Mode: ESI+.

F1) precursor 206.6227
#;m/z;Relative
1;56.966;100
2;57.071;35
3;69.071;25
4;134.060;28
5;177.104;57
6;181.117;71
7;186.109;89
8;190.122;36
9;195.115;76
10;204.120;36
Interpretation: Unknown. Retention time: 173 s.

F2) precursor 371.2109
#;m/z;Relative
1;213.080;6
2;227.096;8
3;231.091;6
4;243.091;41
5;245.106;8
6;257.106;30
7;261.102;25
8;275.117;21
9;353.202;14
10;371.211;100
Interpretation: Precursor loses H2O to 353.202. Ranked ion formulas (unconfirmed): C18H32N2O4P+ 0.47. Retention time: 176 s.

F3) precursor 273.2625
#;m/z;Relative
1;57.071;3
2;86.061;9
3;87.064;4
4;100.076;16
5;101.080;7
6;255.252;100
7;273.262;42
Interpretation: Precursor loses H2O to 255.252. Composition C16H34NO2+; not identified further. What was isolated is the M+1 isotope of that ion. Retention time: 168 s.

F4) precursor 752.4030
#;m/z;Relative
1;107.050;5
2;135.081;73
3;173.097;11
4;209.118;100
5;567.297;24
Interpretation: Ion C42H58NO11+, likely [M+NH4]+ of C42H54O11; structure open. Class: Benzene and substituted derivatives. Estimated probability 0.88. Retention time: 192 s.
Candidates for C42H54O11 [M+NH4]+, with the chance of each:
- CC(C)(c1ccc(OCC(O)CO)cc1)c1ccc(OCC(O)COCC(O)COc2ccc(C(C)(C)c3ccc(OCC(O)CO)cc3)cc2)cc1 (in silico): 0.15
- CC(C)(c1ccc(OCC(O)CO)cc1)c1ccc(OCC(O)COC(CO)COc2ccc(C(C)(C)c3ccc(OCC(O)CO)cc3)cc2)cc1: 0.07
- not listed: 0.78

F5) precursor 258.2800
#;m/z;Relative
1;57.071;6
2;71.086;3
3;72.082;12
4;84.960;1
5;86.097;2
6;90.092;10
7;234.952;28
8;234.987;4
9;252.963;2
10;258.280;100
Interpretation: Ion C16H36NO+, likely [M+H]+ of C16H35NO; structure open. Retention time: 184 s.

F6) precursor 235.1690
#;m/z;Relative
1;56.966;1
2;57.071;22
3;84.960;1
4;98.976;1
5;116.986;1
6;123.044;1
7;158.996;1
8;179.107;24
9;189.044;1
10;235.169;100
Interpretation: Precursor loses C4H8 to 179.107. [M+H]+ of C15H22O2, probably 3,5-Ditert-butyl-4-hydroxybenzaldehyde, CC(C)(C)c1cc(C=O)cc(C(C)(C)C)c1O. Estimated probability 0.88. Retention time: 219 s.
Candidates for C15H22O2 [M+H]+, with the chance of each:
- 3,5-Ditert-butyl-4-hydroxybenzaldehyde, CC(C)(C)c1cc(C=O)cc(C(C)(C)C)c1O: 0.88
- 3,5-Di-tert-butylsalicylaldehyde, CC(C)(C)c1cc(C=O)c(O)c(C(C)(C)C)c1: 0.06
- not listed: 0.06

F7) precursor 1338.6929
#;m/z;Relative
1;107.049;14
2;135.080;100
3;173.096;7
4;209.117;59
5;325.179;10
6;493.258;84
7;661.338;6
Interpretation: Tentatively CC(C)(c1ccc(OCC(O)CO)cc1)c1ccc(OCC(O)COc2ccc(C(C)(C)c3ccc(OCC(O)CO)cc3)cc2)cc1 (C39H48O9, [2M+NH4]+). This ion alone may not settle the call. Estimated probability 0.51. Retention time: 214 s.

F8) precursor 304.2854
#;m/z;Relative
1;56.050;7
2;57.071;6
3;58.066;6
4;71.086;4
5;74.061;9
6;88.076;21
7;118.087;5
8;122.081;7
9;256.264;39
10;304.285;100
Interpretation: Tentatively N,N-bis(2-hydroxyethyl)tridecan-1-amine oxide, CCCCCCCCCCCCC[N+]([O-])(CCO)CCO or a related isomer (C17H37NO3, [M+H]+). Estimated probability 0.56. Retention time: 201 s.
Candidates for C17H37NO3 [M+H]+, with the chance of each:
- N,N-bis(2-hydroxyethyl)tridecan-1-amine oxide, CCCCCCCCCCCCC[N+]([O-])(CCO)CCO: 0.56
- not listed: 0.44

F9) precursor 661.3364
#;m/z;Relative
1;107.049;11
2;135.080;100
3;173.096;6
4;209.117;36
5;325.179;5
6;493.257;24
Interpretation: Tentatively CC(C)(c1ccc(OCC(O)CO)cc1)c1ccc(OCC(O)COc2ccc(C(C)(C)c3ccc(OCC(O)CO)cc3)cc2)cc1 (C39H48O9, [M+H]+). Class: Benzene and substituted derivatives. Estimated probability 0.66. Retention time: 213 s.
Candidates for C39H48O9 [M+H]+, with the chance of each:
- CC(C)(c1ccc(OCC(O)CO)cc1)c1ccc(OCC(O)COc2ccc(C(C)(C)c3ccc(OCC(O)CO)cc3)cc2)cc1: 0.66
- COC(O)COc1ccc(C(C)(C)c2ccc(OCC(O)COc3ccc(C(C)(C)c4ccc(OCC(O)OC)cc4)cc3)cc2)cc1: 0.11
- not listed: 0.23

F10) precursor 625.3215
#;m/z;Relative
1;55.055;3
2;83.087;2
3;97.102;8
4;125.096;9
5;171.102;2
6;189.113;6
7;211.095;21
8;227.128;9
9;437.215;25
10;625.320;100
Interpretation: Tentative composition C30H50NaO12+. Retention time: 206 s.

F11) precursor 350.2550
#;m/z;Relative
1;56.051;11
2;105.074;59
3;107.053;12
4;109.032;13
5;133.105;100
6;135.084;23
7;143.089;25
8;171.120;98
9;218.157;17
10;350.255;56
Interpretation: Low-mass fragments fit 56.051 C3H6N+. Ranked ion formulas (unconfirmed): C18H40NOS2+ 0.34. Retention time: 179 s.

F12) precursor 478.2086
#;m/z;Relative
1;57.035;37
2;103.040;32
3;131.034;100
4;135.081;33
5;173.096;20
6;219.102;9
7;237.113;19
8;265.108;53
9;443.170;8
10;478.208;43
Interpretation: Ion C24H32NO9+, likely [M+NH4]+ of C24H28O9; structure open. Class: Benzene and substituted derivatives. Estimated probability 0.88. Retention time: 200 s.
Candidates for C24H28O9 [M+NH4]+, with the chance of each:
- CC(C)(c1ccc(OCC(O)COC=O)cc1)c1ccc(OCC(COC=O)OC=O)cc1 (in silico): 0.22
- not listed: 0.78

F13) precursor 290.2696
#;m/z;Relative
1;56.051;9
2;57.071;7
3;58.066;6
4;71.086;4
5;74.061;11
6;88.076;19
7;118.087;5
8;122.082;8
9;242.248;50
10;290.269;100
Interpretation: Ion C16H36NO3+, likely [M+H]+ of C16H35NO3; structure open. Class: Organonitrogen compounds. Estimated probability 0.90. Retention time: 176 s.
Candidates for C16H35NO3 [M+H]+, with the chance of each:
- N,N-bis(2-hydroxyethyl)dodecan-1-amine oxide, CCCCCCCCCCCC[N+]([O-])(CCO)CCO: 0.49
- not listed: 0.51

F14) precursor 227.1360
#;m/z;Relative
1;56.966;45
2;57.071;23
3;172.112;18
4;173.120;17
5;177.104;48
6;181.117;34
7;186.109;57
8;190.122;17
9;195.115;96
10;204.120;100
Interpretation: Low-mass fragments fit 57.071 C4H9+. Retention time: 179 s.

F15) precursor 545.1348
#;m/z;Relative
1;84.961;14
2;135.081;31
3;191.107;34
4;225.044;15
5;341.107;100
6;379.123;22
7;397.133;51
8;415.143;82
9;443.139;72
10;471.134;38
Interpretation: Precursor loses C2H2O3 to 471.134. Ranked ion formulas (unconfirmed): C23H29O13S+ 0.15; C25H31Cl2O9+ 0.09. Retention time: 202 s.

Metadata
Acquired on: LTQ Orbitrap
Preparation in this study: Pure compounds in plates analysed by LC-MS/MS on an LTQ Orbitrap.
Method: LTQ Orbitrap, LC-MS/MS
Run type: standard
Material: pure plant-derived natural compounds
Study: MSMS-Chooser-[PF076-STDS-01]
Tags: Natural Products, Pure Compounds, Plant isolated compounds
